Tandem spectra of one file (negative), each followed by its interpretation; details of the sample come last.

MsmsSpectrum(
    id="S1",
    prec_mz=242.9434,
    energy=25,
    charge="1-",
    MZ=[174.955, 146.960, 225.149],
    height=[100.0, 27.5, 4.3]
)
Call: Reads as inorganic or metal-containing ion. This scan alone may not settle the call. The spectrum may be mixed. Eluted at 16.3 min.

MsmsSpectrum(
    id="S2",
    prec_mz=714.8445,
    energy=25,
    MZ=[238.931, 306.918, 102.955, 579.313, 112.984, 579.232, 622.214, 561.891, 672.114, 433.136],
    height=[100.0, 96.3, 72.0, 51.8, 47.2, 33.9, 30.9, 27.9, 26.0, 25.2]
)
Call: Reads as salt cluster ion (C10H10O20ClNa10-). Eluted at 16.4 min.

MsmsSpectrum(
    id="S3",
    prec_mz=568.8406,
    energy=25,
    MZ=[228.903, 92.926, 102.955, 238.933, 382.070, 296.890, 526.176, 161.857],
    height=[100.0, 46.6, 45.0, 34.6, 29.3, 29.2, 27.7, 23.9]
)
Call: Reads as inorganic or metal-containing ion. Eluted at 16.2 min.

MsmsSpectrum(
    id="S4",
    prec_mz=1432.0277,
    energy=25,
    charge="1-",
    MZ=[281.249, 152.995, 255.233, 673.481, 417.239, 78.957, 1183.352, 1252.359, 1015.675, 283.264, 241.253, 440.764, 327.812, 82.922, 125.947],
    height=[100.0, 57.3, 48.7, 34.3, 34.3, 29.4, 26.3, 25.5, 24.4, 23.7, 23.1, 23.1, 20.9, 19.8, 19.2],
    ion=["C18H33O2-", "C3H6O5P-", "C16H31O2-", "", "", "", "", "", "C55H101O12P2-", "C18H35O2-", "C16H33O-", "", "", "", ""]
)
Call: Ion formula probably C79H149O17P2-. Likely class: Glycerophospholipids. Eluted at 16.4 min.

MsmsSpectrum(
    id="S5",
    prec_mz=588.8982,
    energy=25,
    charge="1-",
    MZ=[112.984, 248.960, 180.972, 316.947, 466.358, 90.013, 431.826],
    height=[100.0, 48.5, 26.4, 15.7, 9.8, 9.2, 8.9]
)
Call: Reads as inorganic or metal-containing ion. Eluted at 16.5 min.

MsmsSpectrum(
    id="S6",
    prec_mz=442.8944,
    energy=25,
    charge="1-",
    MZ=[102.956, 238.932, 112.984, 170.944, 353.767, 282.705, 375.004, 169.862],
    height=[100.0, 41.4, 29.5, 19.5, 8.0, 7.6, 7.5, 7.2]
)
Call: Reads as inorganic or metal-containing ion. Eluted at 16.4 min.

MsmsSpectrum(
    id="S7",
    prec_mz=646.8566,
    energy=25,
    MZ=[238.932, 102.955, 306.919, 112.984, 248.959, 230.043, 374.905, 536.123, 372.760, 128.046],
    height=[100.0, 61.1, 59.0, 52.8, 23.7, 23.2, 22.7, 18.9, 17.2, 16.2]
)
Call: Reads as inorganic or metal-containing ion. Eluted at 16.4 min.

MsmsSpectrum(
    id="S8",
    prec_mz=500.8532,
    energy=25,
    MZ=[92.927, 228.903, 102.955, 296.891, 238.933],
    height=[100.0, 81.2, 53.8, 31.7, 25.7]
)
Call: Reads as inorganic or metal-containing ion. Eluted at 16.5 min.

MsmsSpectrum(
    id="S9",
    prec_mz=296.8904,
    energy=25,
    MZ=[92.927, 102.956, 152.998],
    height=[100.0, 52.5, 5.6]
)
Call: Reads as salt cluster ion (C3H3O6Cl2Na4-). Eluted at 16.4 min.

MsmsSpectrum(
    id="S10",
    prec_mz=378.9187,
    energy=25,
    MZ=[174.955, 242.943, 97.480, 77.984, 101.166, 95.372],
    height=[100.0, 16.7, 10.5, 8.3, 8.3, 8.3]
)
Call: Reads as inorganic or metal-containing ion. This scan alone may not settle the call. Eluted at 16.2 min.

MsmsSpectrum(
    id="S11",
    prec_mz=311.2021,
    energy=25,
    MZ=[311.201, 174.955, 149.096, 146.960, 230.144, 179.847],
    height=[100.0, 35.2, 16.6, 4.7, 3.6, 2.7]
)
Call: Ion formula probably C21H27O2-. Eluted at 16.2 min.

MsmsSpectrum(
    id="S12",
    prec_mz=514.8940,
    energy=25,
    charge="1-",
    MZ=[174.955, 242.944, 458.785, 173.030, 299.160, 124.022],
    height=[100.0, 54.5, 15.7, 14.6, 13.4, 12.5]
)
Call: Reads as inorganic or metal-containing ion. Eluted at 16.2 min.

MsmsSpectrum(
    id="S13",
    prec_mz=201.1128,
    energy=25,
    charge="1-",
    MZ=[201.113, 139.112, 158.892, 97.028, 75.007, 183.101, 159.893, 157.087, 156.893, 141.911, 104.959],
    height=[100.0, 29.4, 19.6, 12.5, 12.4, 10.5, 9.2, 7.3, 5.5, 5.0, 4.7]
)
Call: Ion formula probably C10H17O4-. This scan alone may not settle the call. Eluted at 16.4 min.

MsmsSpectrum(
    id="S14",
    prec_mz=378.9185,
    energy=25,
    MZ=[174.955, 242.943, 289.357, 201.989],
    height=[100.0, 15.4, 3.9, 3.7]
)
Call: Reads as inorganic or metal-containing ion. Eluted at 16.3 min.

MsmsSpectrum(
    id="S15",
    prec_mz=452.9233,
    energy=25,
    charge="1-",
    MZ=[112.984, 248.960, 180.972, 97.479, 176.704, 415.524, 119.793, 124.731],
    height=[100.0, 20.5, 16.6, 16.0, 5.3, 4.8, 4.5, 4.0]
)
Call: Reads as inorganic or metal-containing ion. Eluted at 16.2 min.

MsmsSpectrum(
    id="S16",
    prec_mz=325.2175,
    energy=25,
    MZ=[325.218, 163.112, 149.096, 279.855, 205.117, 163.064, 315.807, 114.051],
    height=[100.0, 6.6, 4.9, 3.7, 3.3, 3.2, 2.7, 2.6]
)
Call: Composition C22H29O2-; not identified further. This scan alone may not settle the call. Eluted at 16.5 min.

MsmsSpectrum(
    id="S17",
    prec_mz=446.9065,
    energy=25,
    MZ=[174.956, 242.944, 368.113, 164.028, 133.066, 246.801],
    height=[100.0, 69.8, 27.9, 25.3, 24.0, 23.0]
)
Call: Reads as inorganic or metal-containing ion. Eluted at 16.1 min.

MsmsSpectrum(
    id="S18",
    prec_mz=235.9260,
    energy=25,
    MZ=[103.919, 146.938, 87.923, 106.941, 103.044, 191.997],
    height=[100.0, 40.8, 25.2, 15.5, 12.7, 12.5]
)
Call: Reads as inorganic or metal-containing ion. Eluted at 16.2 min.

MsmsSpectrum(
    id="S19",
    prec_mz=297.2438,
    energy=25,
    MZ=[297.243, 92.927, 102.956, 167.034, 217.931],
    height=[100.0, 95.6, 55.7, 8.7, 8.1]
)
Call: Ion formula probably C18H33O3-. Some main peaks are unassigned, so the spectrum may be mixed. The spectrum may be mixed. Eluted at 16.2 min.

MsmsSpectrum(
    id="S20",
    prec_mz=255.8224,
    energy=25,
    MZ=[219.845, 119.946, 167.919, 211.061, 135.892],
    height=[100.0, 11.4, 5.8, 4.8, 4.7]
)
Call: Reads as inorganic or metal-containing ion. Eluted at 16.2 min.

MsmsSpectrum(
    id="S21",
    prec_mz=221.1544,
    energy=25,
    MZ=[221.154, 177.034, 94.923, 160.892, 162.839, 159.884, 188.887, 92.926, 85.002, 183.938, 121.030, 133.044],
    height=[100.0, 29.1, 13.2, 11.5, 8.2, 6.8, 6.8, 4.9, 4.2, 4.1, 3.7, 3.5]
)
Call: Composition C14H21O2-; not identified further. May be an in-source fragment. Eluted at 16.3 min.

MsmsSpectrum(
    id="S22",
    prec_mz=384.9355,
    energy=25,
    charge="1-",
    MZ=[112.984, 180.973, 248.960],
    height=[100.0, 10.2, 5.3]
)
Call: Reads as salt cluster ion (C6O6F9Na2-). Eluted at 16.3 min.

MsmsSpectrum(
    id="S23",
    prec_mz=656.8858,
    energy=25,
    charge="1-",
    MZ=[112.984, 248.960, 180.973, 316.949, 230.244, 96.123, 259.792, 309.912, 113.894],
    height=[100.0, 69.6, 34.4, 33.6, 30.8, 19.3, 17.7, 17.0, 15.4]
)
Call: Reads as inorganic or metal-containing ion. Eluted at 16.2 min.

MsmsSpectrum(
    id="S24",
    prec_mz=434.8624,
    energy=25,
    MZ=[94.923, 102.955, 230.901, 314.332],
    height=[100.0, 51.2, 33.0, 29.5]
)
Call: Reads as inorganic or metal-containing ion. This scan alone may not settle the call. Eluted at 16.4 min.

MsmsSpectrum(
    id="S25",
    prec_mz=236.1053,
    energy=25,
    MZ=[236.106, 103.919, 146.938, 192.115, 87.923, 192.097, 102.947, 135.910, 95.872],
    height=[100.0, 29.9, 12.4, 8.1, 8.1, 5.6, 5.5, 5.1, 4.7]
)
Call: Reads as inorganic or metal-containing ion. The spectrum may be mixed. Eluted at 16.4 min.

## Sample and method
Sample origin: Homo sapiens
Acquired on: Thermo Q Exactive Orbitrap
Preparation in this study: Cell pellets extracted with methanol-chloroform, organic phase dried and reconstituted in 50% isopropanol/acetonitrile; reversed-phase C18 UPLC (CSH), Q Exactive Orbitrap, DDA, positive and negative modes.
Genotype: STBD1 knockdown (shSTBD1)
Medium: DMEM with 10% fetal bovine serum
Material: renal cancer cells
Extract: methanol-chloroform lipid extraction
Strain: RCC4
Method: negative ion mode
Study: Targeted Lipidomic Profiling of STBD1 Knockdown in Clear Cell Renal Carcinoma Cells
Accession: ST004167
